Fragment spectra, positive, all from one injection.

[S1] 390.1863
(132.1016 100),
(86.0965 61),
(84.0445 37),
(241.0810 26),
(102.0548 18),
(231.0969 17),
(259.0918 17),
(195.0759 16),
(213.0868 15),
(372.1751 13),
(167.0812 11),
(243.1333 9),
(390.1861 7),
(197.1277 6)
Tentatively Glu-Glu-Leu, CC(C)CC(NC(=O)C(CCC(=O)O)NC(=O)C(N)CCC(=O)O)C(=O)O or a related isomer (C16H27N3O8, [M+H]+). Elutes at 372 s.
Peak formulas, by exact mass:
m/z 390.1861 C16H28N3O8+ (precursor)
m/z 372.1751 C16H26N3O7+
m/z 259.0918 C10H15N2O6+
m/z 243.1333 C11H19N2O4+
m/z 241.0810 C10H13N2O5+
m/z 231.0969 C9H15N2O5+
m/z 213.0868 C9H13N2O4+
m/z 197.1277 C10H17N2O2+
m/z 195.0759 C9H11N2O3+
m/z 167.0812 C8H11N2O2+
m/z 132.1016 C6H14NO2+
m/z 102.0548 C4H8NO2+
m/z 86.0965 C5H12N+
m/z 84.0445 C4H6NO+
Chance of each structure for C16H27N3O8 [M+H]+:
Glu-Glu-Leu, CC(C)CC(NC(=O)C(CCC(=O)O)NC(=O)C(N)CCC(=O)O)C(=O)O 34%
Glu-Glu-Ile, CCC(C)C(NC(=O)C(CCC(=O)O)NC(=O)C(N)CCC(=O)O)C(=O)O 10%
not listed 56%

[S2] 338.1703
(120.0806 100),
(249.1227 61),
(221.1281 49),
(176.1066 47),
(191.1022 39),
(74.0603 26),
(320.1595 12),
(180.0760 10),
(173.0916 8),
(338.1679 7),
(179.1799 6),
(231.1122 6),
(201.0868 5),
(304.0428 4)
Tentatively Phe-Thr-Ala, CC(NC(=O)C(NC(=O)C(N)Cc1ccccc1)C(C)O)C(=O)O or a related isomer (C16H23N3O5, [M+H]+). Elutes at 373 s.
Peak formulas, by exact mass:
m/z 338.1679 C16H24N3O5+ (precursor)
m/z 320.1595 C16H22N3O4+
m/z 249.1227 C13H17N2O3+
m/z 231.1122 C13H15N2O2+
m/z 221.1281 C12H17N2O2+
m/z 201.0868 C8H13N2O4+
m/z 191.1022 C7H15N2O4+
m/z 180.0760 C8H10N3O2+
m/z 179.1799 C13H23+
m/z 176.1066 C11H14NO+
m/z 173.0916 C7H13N2O3+
m/z 120.0806 C8H10N+
m/z 74.0603 C3H8NO+
Chance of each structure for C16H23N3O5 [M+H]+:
Phe-Thr-Ala, CC(NC(=O)C(NC(=O)C(N)Cc1ccccc1)C(C)O)C(=O)O 63%
not listed 37%

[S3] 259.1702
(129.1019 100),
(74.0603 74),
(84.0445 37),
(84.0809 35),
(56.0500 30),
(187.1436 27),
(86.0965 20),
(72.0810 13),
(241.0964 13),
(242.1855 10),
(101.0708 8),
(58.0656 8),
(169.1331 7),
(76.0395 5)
Small ions: 86.0965 C5H12N+, 84.0809 C5H10N+, 72.0810 C4H10N+. Commonly read as 86.0965 (leucine or isoleucine immonium), 84.0809 (lysine or pipecolate immonium), though other structures fit. Elutes at 373 s.

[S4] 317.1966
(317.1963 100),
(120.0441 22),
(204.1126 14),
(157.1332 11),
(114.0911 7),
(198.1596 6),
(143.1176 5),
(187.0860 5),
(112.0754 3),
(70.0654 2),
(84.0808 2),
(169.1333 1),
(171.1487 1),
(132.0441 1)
Best ion formula, uncertain: C17H25N4O2+. Elutes at 373 s.
Peak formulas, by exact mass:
m/z 317.1963 C17H25N4O2+ (precursor)
m/z 204.1126 C11H14N3O+
m/z 198.1596 C10H20N3O+
m/z 187.0860 C11H11N2O+
m/z 171.1487 C9H19N2O+
m/z 169.1333 C9H17N2O+
m/z 157.1332 C8H17N2O+
m/z 143.1176 C7H15N2O+
m/z 132.0441 C8H6NO+
m/z 120.0441 C7H6NO+
m/z 114.0911 C6H12NO+
m/z 112.0754 C6H10NO+
m/z 84.0808 C5H10N+
m/z 70.0654 C4H8N+
Chance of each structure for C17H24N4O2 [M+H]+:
CC(=O)NCCCCN1CCCN2C(=O)c3ccccc3NC12 (in silico) 16%
not listed 84%

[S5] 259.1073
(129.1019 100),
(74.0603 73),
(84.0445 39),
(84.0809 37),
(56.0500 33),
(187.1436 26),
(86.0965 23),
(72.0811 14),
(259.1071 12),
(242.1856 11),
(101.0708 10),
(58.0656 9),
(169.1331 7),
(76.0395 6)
Best ion formula, uncertain: C14H15N2O3+. Elutes at 374 s.
Peak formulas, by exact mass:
m/z 259.1071 C14H15N2O3+ (precursor)
m/z 101.0708 C4H9N2O+
m/z 84.0809 C5H10N+
m/z 84.0445 C4H6NO+
m/z 76.0395 C2H6NO2+
m/z 74.0603 C3H8NO+
m/z 72.0811 C4H10N+
m/z 58.0656 C3H8N+
m/z 56.0500 C3H6N+

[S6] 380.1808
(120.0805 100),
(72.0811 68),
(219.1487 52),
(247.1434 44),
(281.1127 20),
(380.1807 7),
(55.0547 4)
Tentatively Val-Phe-Asp, CC(C)C(N)C(=O)NC(Cc1ccccc1)C(=O)NC(CC(=O)O)C(=O)O or a related isomer (C18H25N3O6, [M+H]+). Elutes at 374 s.
Peak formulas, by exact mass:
m/z 380.1807 C18H26N3O6+ (precursor)
m/z 281.1127 C13H17N2O5+
m/z 247.1434 C14H19N2O2+
m/z 219.1487 C13H19N2O+
m/z 120.0805 C8H10N+
m/z 72.0811 C4H10N+
Chance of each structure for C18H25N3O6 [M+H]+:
Val-Phe-Asp, CC(C)C(N)C(=O)NC(Cc1ccccc1)C(=O)NC(CC(=O)O)C(=O)O 63%
not listed 37%

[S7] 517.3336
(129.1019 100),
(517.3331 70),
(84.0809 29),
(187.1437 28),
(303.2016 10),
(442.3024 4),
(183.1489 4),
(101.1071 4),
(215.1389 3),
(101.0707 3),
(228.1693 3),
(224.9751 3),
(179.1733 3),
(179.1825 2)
Likely formula C23H44N6O7 ([M+H]+, ion C23H45N6O7+). Elutes at 374 s.
Peak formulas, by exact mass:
m/z 517.3331 C23H45N6O7+ (precursor)
m/z 303.2016 C13H27N4O4+
m/z 187.1437 C9H19N2O2+
m/z 129.1019 C6H13N2O+
m/z 84.0809 C5H10N+

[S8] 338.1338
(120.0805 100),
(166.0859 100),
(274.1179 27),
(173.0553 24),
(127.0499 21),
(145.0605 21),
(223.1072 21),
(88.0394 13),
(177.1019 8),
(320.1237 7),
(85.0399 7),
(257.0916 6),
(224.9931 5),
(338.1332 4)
Tentatively Asp-Gly-Phe, NC(CC(=O)O)C(=O)NCC(=O)NC(Cc1ccccc1)C(=O)O or a related isomer (C15H19N3O6, [M+H]+). Elutes at 375 s.
Peak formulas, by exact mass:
m/z 338.1332 C15H20N3O6+ (precursor)
m/z 320.1237 C15H18N3O5+
m/z 274.1179 C14H16N3O3+
m/z 257.0916 C14H13N2O3+
m/z 223.1072 C11H15N2O3+
m/z 177.1019 C10H13N2O+
m/z 173.0553 C6H9N2O4+
m/z 166.0859 C9H12NO2+
m/z 145.0605 C5H9N2O3+
m/z 127.0499 C5H7N2O2+
m/z 120.0805 C8H10N+
m/z 88.0394 C3H6NO2+
m/z 85.0399 C3H5N2O+
Chance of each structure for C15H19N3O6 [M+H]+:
Asp-Gly-Phe, NC(CC(=O)O)C(=O)NCC(=O)NC(Cc1ccccc1)C(=O)O 62%
not listed 38%

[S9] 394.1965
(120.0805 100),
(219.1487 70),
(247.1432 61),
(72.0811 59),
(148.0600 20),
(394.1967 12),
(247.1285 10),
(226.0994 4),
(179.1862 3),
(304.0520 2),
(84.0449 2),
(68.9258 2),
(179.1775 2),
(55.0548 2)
Likely formula C19H27N3O6 ([M+H]+, ion C19H28N3O6+). Elutes at 375 s.
Peak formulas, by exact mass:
m/z 394.1967 C19H28N3O6+ (precursor)
m/z 247.1432 C14H19N2O2+
m/z 247.1285 C10H19N2O5+
m/z 219.1487 C13H19N2O+
m/z 148.0600 C5H10NO4+
m/z 120.0805 C8H10N+
m/z 72.0811 C4H10N+
Chance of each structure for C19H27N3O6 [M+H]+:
Phe-Val-Glu, CC(C)C(NC(=O)C(N)Cc1ccccc1)C(=O)NC(CCC(=O)O)C(=O)O 23%
Val-Phe-Glu, CC(C)C(N)C(=O)NC(Cc1ccccc1)C(=O)NC(CCC(=O)O)C(=O)O 5%
not listed 72%

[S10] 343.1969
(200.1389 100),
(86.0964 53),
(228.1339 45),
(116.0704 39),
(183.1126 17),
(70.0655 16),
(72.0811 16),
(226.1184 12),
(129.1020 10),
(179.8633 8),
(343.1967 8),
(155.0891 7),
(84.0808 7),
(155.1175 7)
Tentatively Asn-Leu-Pro, CC(C)CC(NC(=O)C(N)CC(N)=O)C(=O)N1CCCC1C(=O)O or a related isomer (C15H26N4O5, [M+H]+). Elutes at 377 s.
Peak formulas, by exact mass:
m/z 343.1967 C15H27N4O5+ (precursor)
m/z 228.1339 C10H18N3O3+
m/z 226.1184 C10H16N3O3+
m/z 200.1389 C9H18N3O2+
m/z 183.1126 C9H15N2O2+
m/z 155.1175 C8H15N2O+
m/z 129.1020 C6H13N2O+
m/z 116.0704 C5H10NO2+
m/z 86.0964 C5H12N+
m/z 84.0808 C5H10N+
m/z 72.0811 C4H10N+
m/z 70.0655 C4H8N+
Chance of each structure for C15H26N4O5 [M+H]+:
Asn-Ile-Pro, CCC(C)C(NC(=O)C(N)CC(N)=O)C(=O)N1CCCC1C(=O)O 27%
Asn-Leu-Pro, CC(C)CC(NC(=O)C(N)CC(N)=O)C(=O)N1CCCC1C(=O)O 9%
not listed 64%

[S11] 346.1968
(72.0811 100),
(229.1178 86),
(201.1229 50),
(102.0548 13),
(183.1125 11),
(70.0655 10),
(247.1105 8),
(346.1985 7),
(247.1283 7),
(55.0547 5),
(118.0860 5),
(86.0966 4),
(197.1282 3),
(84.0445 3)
Likely formula C15H27N3O6 ([M+H]+, ion C15H28N3O6+). Elutes at 378 s.
Peak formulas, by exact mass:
m/z 346.1985 C15H28N3O6+ (precursor)
m/z 247.1283 C10H19N2O5+
m/z 229.1178 C10H17N2O4+
m/z 201.1229 C9H17N2O3+
m/z 183.1125 C9H15N2O2+
m/z 118.0860 C5H12NO2+
m/z 102.0548 C4H8NO2+
m/z 86.0966 C5H12N+
m/z 72.0811 C4H10N+
m/z 70.0655 C4H8N+
m/z 55.0547 C4H7+
Chance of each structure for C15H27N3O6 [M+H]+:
Val-Glu-Val, CC(C)C(N)C(=O)NC(CCC(=O)O)C(=O)NC(C(=O)O)C(C)C 28%
Glu-Val-Val, CC(C)C(NC(=O)C(NC(=O)C(N)CCC(=O)O)C(C)C)C(=O)O 10%
not listed 62%

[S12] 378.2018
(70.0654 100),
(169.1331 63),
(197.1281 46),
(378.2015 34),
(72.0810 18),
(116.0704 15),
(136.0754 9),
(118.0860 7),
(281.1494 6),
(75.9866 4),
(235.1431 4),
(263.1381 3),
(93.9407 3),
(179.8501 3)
Tentatively Pro-Val-Tyr, CC(C)C(NC(=O)C1CCCN1)C(=O)NC(Cc1ccc(O)cc1)C(=O)O or a related isomer (C19H27N3O5, [M+H]+). Elutes at 378 s.
Peak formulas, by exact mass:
m/z 378.2015 C19H28N3O5+ (precursor)
m/z 281.1494 C14H21N2O4+
m/z 197.1281 C10H17N2O2+
m/z 169.1331 C9H17N2O+
m/z 136.0754 C8H10NO+
m/z 118.0860 C5H12NO2+
m/z 116.0704 C5H10NO2+
m/z 72.0810 C4H10N+
m/z 70.0654 C4H8N+
Chance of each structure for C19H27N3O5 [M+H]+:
Pro-Val-Tyr, CC(C)C(NC(=O)C1CCCN1)C(=O)NC(Cc1ccc(O)cc1)C(=O)O 65%
not listed 35%

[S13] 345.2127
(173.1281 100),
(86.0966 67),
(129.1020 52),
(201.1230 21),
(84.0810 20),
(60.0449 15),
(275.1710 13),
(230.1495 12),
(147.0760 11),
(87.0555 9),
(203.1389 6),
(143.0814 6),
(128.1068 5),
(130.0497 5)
Best ion formula, uncertain: C15H29N4O5+. This spectrum alone may not be enough to confirm it. Elutes at 379 s.
Peak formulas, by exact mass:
m/z 275.1710 C11H23N4O4+
m/z 230.1495 C10H20N3O3+
m/z 203.1389 C9H19N2O3+
m/z 201.1230 C9H17N2O3+
m/z 173.1281 C8H17N2O2+
m/z 147.0760 C5H11N2O3+
m/z 143.0814 C6H11N2O2+
m/z 130.0497 C5H8NO3+
m/z 129.1020 C6H13N2O+
m/z 128.1068 C7H14NO+
m/z 87.0555 C3H7N2O+
m/z 86.0966 C5H12N+
m/z 84.0810 C5H10N+
m/z 60.0449 C2H6NO+

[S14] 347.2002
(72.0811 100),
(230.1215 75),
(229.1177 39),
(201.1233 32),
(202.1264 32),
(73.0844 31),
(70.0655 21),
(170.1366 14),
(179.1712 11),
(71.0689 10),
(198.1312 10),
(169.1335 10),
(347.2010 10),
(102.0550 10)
Tentatively Val-Val-Glu, CC(C)C(N)C(=O)NC(C(=O)NC(CCC(=O)O)C(=O)O)C(C)C or a related isomer (C15H27N3O6, [M+H]+). The selected precursor is its M+1 isotope peak. Elutes at 379 s.

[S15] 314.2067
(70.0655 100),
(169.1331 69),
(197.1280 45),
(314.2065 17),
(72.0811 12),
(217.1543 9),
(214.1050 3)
Likely Pro-Val-Val, CC(C)C(NC(=O)C(NC(=O)C1CCCN1)C(C)C)C(=O)O or a close isomer (C15H27N3O4, [M+H]+). Likely class: Polypeptides. Elutes at 380 s.
Peak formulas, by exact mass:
m/z 314.2065 C15H28N3O4+ (precursor)
m/z 217.1543 C10H21N2O3+
m/z 197.1280 C10H17N2O2+
m/z 169.1331 C9H17N2O+
m/z 72.0811 C4H10N+
m/z 70.0655 C4H8N+
Chance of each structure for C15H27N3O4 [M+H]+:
Pro-Val-Val, CC(C)C(NC(=O)C(NC(=O)C1CCCN1)C(C)C)C(=O)O 75%
not listed 25%

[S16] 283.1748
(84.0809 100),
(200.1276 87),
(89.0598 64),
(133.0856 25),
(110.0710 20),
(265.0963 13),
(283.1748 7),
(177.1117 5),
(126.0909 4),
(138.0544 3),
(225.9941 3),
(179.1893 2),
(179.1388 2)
Small ions: 133.0856 C6H13O3+, 110.0710 C5H8N3+, 89.0598 C4H9O2+, 84.0809 C5H10N+. Commonly read as 133.0856 (polyethylene glycol unit), 110.0710 (histidine immonium), 89.0598 (polyethylene glycol unit), though other structures fit. Elutes at 380 s.

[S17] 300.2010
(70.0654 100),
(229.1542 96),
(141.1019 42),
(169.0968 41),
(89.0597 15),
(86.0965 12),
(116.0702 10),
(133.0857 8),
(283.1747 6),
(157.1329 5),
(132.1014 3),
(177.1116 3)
Best ion formula, uncertain: C12H30NO7+. This spectrum alone may not be enough to confirm it. Elutes at 380 s.

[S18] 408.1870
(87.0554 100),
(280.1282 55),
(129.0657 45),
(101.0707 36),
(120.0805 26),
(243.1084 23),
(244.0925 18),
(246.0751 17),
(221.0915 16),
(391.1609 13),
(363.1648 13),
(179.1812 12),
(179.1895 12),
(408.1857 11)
Likely formula C18H25N5O6 ([M+H]+, ion C18H26N5O6+). Elutes at 381 s.
Peak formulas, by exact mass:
m/z 408.1857 C18H26N5O6+ (precursor)
m/z 391.1609 C18H23N4O6+
m/z 363.1648 C17H23N4O5+
m/z 280.1282 C13H18N3O4+
m/z 246.0751 C13H12NO4+
m/z 244.0925 C9H14N3O5+
m/z 243.1084 C9H15N4O4+
m/z 221.0915 C11H13N2O3+
m/z 129.0657 C5H9N2O2+
m/z 120.0805 C8H10N+
m/z 101.0707 C4H9N2O+
m/z 87.0554 C3H7N2O+
Chance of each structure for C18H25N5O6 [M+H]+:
Gln-Asn-Phe, NC(=O)CCC(N)C(=O)NC(CC(N)=O)C(=O)NC(Cc1ccccc1)C(=O)O 14%
Gln-Phe-Asn, NC(=O)CCC(N)C(=O)NC(Cc1ccccc1)C(=O)NC(CC(N)=O)C(=O)O 7%
CC(NC(=O)CN)C(=O)NC(CC(N)=O)C(=O)NC(Cc1ccccc1)C(=O)O (in silico) 3%
not listed 76%

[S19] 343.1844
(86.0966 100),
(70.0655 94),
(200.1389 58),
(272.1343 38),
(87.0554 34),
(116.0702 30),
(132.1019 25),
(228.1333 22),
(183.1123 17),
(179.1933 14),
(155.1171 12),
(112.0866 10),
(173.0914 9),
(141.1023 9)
Small ions: 173.0914 C7H13N2O3+, 141.1023 C7H13N2O+, 132.1019 C6H14NO2+, 116.0702 C5H10NO2+, 112.0866 C5H10N3+, 87.0554 C3H7N2O+, 86.0966 C5H12N+, 70.0655 C4H8N+. Commonly read as 86.0966 (leucine or isoleucine immonium), 70.0655 (proline immonium), though other structures fit. Elutes at 381 s.

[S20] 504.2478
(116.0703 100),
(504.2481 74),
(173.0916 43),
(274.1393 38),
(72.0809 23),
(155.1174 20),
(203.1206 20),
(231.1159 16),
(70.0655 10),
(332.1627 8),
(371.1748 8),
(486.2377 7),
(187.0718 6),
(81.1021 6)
Formula candidates: C21H38N5O7S+ 0.19. Small ions: 173.0916 C7H13N2O3+, 155.1174 C8H15N2O+, 116.0703 C5H10NO2+, 72.0809 C4H10N+. Elutes at 381 s.

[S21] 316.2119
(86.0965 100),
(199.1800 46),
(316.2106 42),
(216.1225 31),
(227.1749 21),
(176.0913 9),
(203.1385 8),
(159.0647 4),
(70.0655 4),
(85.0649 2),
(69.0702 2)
[M+H]+ of C16H29NO5; best candidate, uncertain: COC(=O)CCC(=O)OCCN1C(C)(C)CC(O)CC1(C)C. Elutes at 382 s.
Peak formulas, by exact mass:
m/z 316.2106 C16H30NO5+ (precursor)
m/z 216.1225 C10H18NO4+
m/z 176.0913 C7H14NO4+
m/z 159.0647 C7H11O4+
m/z 86.0965 C5H12N+
m/z 70.0655 C4H8N+
Chance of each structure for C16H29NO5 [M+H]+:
COC(=O)CCC(=O)OCCN1C(C)(C)CC(O)CC1(C)C 55%
C=C(CC(=O)OC)OOCCN1C(C)(C)CC(O)CC1(C)C 4%
not listed 41%

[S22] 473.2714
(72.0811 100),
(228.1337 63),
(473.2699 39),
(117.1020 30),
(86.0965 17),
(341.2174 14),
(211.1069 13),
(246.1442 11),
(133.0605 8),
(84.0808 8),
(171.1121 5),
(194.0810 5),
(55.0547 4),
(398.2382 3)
Small ions: 171.1121 C8H15N2O2+, 117.1020 C5H13N2O+, 86.0965 C5H12N+, 84.0808 C5H10N+, 72.0811 C4H10N+. Commonly read as 86.0965 (leucine or isoleucine immonium), though other structures fit. Elutes at 383 s.

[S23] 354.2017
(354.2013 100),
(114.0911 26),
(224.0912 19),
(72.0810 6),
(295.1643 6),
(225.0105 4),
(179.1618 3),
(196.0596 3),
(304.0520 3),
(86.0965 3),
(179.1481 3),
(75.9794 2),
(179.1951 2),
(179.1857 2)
Formula candidates: C17H28N3O5+ 0.29. Small ions: 114.0911 C6H12NO+, 86.0965 C5H12N+, 72.0810 C4H10N+. Elutes at 383 s.

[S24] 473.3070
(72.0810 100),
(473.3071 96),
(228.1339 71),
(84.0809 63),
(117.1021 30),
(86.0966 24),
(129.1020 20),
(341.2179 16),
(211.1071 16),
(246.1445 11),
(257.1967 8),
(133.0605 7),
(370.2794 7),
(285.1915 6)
Formula candidates: C21H41N6O6+ 0.19. Small ions: 129.1020 C6H13N2O+, 117.1021 C5H13N2O+, 86.0966 C5H12N+, 84.0809 C5H10N+, 72.0810 C4H10N+. Commonly read as 86.0966 (leucine or isoleucine immonium), 84.0809 (lysine or pipecolate immonium), though other structures fit. Elutes at 384 s.

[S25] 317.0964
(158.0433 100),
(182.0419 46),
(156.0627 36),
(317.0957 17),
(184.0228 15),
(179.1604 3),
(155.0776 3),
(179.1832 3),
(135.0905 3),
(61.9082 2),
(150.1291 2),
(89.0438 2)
Likely formula C11H14N6O4 ([M+Na]+, ion C11H14N6NaO4+). Elutes at 385 s.
Peak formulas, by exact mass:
m/z 317.0957 C11H14N6NaO4+ (precursor)
m/z 182.0419 C6H9NNaO4+
m/z 158.0433 C5H5N5Na+
m/z 156.0627 C5H11NNaO3+

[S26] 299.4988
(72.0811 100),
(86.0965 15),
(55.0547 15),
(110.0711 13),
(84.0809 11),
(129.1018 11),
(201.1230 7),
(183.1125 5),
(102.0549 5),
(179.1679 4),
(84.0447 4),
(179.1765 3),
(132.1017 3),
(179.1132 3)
Small ions: 86.0965 C5H12N+, 84.0809 C5H10N+, 72.0811 C4H10N+. Elutes at 385 s.

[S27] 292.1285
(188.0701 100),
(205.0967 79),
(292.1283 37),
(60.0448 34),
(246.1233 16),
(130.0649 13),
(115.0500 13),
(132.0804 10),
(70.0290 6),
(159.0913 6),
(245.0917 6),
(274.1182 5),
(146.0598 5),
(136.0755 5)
Likely NC(CO)C(=O)NC(Cc1c[nH]c2ccccc12)C(=O)O or a close isomer (C14H17N3O4, [M+H]+). Likely class: Carboxylic acids and derivatives. Elutes at 387 s.
Peak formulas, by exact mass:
m/z 292.1283 C14H18N3O4+ (precursor)
m/z 274.1182 C14H16N3O3+
m/z 246.1233 C13H16N3O2+
m/z 245.0917 C13H13N2O3+
m/z 205.0967 C11H13N2O2+
m/z 188.0701 C11H10NO2+
m/z 159.0913 C10H11N2+
m/z 146.0598 C9H8NO+
m/z 136.0755 C8H10NO+
m/z 132.0804 C9H10N+
m/z 130.0649 C9H8N+
m/z 115.0500 C4H7N2O2+
m/z 70.0290 C3H4NO+
m/z 60.0448 C2H6NO+
Chance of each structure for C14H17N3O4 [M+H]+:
NC(CO)C(=O)NC(Cc1c[nH]c2ccccc12)C(=O)O 73%
not listed 27%

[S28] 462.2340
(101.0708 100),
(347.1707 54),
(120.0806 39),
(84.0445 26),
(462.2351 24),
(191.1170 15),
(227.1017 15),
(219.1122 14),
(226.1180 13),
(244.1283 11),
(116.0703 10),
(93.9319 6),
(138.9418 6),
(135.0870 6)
Best ion formula, uncertain: C22H32N5O6+. Elutes at 387 s.
Peak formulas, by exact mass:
m/z 462.2351 C22H32N5O6+ (precursor)
m/z 347.1707 C17H23N4O4+
m/z 244.1283 C10H18N3O4+
m/z 227.1017 C10H15N2O4+
m/z 226.1180 C10H16N3O3+
m/z 219.1122 C12H15N2O2+
m/z 191.1170 C11H15N2O+
m/z 120.0806 C8H10N+
m/z 116.0703 C5H10NO2+
m/z 101.0708 C4H9N2O+
m/z 84.0445 C4H6NO+
Chance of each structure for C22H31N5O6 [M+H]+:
CC(NC(=O)C(N)CCC(N)=O)C(=O)NC(Cc1ccccc1)C(=O)N1CCCC1C(=O)O 11%
CC(N)C(=O)NC(Cc1ccccc1)C(=O)NC(CCC(N)=O)C(=O)N1CCCC1C(=O)O (in silico) 6%
not listed 83%

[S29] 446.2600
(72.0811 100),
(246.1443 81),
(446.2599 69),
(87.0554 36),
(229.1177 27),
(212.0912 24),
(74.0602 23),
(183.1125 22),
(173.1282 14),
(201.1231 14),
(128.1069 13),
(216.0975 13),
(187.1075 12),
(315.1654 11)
Best ion formula, uncertain: C19H36N5O7+. Elutes at 387 s.
Peak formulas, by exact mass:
m/z 446.2599 C19H36N5O7+ (precursor)
m/z 315.1654 C13H23N4O5+
m/z 246.1443 C10H20N3O4+
m/z 229.1177 C10H17N2O4+
m/z 216.0975 C8H14N3O4+
m/z 212.0912 C10H14NO4+
m/z 201.1231 C9H17N2O3+
m/z 187.1075 C8H15N2O3+
m/z 183.1125 C9H15N2O2+
m/z 173.1282 C8H17N2O2+
m/z 128.1069 C7H14NO+
m/z 87.0554 C3H7N2O+
m/z 74.0602 C3H8NO+
m/z 72.0811 C4H10N+

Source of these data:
This injection: run type: pooled QC; method: positive ionization, MS/MS, C18 HPLC-HRMS
Dataset: Comparative metabolomics with Metaboseek reveals functions of peroxisomal alpha-oxidation in C. elegans
Tags: metabolomics, C. elegans, alpha-oxidation, beta-oxidation, peroxisome, comparative
